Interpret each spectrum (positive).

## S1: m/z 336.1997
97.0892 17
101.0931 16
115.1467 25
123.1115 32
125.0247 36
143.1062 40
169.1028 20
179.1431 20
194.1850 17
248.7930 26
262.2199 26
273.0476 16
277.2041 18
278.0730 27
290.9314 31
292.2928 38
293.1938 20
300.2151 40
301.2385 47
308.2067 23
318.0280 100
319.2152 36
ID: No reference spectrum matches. No confident formula. Precursor loses HNCO to 293.1938. Small ions: 143.1062 C8H15O2+. It comes off at 53 s.

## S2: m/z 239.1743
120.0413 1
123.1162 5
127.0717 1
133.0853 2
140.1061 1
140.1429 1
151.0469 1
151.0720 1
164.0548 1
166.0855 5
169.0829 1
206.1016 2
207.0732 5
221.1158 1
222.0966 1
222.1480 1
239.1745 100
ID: Best ion formula, uncertain: C13H23N2O2+. The call may need more than this one scan. It comes off at 240 s.

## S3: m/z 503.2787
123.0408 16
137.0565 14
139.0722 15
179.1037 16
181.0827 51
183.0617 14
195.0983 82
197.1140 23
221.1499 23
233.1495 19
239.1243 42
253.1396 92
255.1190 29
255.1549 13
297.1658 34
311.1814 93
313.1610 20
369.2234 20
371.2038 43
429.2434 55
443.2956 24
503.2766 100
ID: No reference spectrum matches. No confident formula. It comes off at 352 s.

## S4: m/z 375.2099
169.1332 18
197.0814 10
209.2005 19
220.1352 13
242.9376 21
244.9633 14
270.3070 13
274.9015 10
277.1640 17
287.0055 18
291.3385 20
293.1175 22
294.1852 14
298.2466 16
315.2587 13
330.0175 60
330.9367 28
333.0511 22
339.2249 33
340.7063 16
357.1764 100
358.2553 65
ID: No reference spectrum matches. No confident formula. Small ions: 169.1332 C9H17N2O+. It comes off at 45 s.

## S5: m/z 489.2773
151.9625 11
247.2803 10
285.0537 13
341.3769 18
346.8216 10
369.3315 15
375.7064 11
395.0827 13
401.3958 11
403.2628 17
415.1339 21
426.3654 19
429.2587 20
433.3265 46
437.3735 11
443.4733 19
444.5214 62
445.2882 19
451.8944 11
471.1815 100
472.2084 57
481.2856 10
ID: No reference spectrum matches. No confident formula. Precursor loses CO2 to 445.2882. It comes off at 62 s.

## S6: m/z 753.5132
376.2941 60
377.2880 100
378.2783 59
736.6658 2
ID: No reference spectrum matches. Tentative formulas, best first: C41H74N2O8P+ (score 0.14, explains 87%). It comes off at 401 s.

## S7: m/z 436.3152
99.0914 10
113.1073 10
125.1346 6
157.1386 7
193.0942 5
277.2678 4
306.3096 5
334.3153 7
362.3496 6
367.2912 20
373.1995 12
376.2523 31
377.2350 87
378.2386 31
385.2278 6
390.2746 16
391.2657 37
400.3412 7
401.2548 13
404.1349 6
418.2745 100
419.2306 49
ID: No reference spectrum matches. No confident formula. Precursor loses C2H6O to 390.2746. Small ions: 113.1073 C6H13N2+, 99.0914 C5H11N2+. It comes off at 412 s.

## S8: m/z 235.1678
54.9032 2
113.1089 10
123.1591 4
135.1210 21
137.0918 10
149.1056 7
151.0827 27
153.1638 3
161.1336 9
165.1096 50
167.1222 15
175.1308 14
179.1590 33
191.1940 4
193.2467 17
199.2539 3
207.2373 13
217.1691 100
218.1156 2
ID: Composition C15H23O2+; not identified further. This scan alone may not settle the call. Much of the strong signal is not assigned to this ion. It comes off at 476 s.

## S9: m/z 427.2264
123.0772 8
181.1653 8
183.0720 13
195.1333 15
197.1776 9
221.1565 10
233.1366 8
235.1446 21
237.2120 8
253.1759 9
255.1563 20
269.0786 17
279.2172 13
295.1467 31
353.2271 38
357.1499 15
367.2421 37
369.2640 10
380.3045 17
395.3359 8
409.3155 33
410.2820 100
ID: Composition C20H36NaO8+; not identified further. This scan alone may not settle the call. Much of the strong signal is not assigned to this ion. It comes off at 363 s.

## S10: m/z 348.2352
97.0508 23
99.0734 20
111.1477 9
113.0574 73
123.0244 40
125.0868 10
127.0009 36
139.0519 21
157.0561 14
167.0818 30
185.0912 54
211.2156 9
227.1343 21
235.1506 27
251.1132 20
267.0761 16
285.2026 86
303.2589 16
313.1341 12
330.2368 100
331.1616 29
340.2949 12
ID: Best ion formula, uncertain: C17H34NO6+. This scan alone may not settle the call. Much of the strong signal is not assigned to this ion. It comes off at 203 s.

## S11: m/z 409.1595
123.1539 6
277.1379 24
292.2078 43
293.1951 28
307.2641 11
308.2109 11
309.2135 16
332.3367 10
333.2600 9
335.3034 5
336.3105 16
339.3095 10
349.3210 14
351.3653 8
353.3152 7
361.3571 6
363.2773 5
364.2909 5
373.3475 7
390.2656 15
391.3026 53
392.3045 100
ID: Best ion formula, uncertain: C22H26NaO6+. Much of the strong signal is not assigned to this ion. It comes off at 388 s.

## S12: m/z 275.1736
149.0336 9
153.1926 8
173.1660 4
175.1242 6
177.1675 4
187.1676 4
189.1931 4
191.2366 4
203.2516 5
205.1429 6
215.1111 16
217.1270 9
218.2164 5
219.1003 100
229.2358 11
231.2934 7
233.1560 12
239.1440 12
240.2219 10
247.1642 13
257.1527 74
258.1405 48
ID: Best ion formula, uncertain: C16H23N2O2+. Another ion of the same compound would help confirm this. It comes off at 222 s.

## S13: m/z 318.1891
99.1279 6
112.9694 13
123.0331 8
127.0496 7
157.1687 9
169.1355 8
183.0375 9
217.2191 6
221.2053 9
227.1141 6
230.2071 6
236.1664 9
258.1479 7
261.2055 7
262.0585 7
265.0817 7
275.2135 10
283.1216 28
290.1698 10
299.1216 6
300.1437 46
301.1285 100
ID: Best ion formula, uncertain: C15H28NO6+. This scan alone may not settle the call. It comes off at 228 s.

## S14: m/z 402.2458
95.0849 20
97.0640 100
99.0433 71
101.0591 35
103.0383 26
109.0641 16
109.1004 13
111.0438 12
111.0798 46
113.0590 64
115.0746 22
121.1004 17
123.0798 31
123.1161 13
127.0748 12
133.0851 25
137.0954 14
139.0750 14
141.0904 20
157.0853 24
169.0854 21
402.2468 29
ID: Best ion formula, uncertain: C20H36NO7+. (p = 0.80). It comes off at 190 s.
Peak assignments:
  95.0849: C7H11+
  97.0640: C6H9O+
  99.0433: C5H7O2+
  101.0591: C5H9O2+
  103.0383: C4H7O3+
  109.0641: C7H9O+
  109.1004: C8H13+
  111.0438: C6H7O2+
  111.0798: C7H11O+
  113.0590: C6H9O2+
  115.0746: C6H11O2+
  121.1004: C9H13+
  123.0798: C8H11O+
  123.1161: C9H15+
  127.0748: C7H11O2+
  133.0851: C6H13O3+
  137.0954: C9H13O+
  139.0750: C8H11O2+
  141.0904: C8H13O2+
  157.0853: C8H13O3+
  169.0854: C9H13O3+
  402.2468: C20H36NO7+ precursor

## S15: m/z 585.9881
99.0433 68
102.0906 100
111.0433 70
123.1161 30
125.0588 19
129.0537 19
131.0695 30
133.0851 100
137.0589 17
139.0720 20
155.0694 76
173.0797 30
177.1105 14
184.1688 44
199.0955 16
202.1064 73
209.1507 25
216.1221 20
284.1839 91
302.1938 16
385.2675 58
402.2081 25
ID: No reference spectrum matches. No confident formula. Small ions: 155.0694 C8H11O3+, 133.0851 C6H13O3+, 131.0695 C6H11O3+, 125.0588 C7H9O2+, 123.1161 C9H15+, 111.0433 C6H7O2+, 102.0906 C5H12NO+, 99.0433 C5H7O2+. Commonly read as 133.0851 (polyethylene glycol unit), though other structures fit. It comes off at 214 s.

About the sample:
Source: Homo sapiens
Mass spectrometer: LTQ Orbitrap Velos
Treatment: icMERS-CoV infection
Material: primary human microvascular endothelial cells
Time: 48 h
Method: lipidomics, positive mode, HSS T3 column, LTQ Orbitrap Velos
Extract: MPLEx chloroform phase (lipids)
Project: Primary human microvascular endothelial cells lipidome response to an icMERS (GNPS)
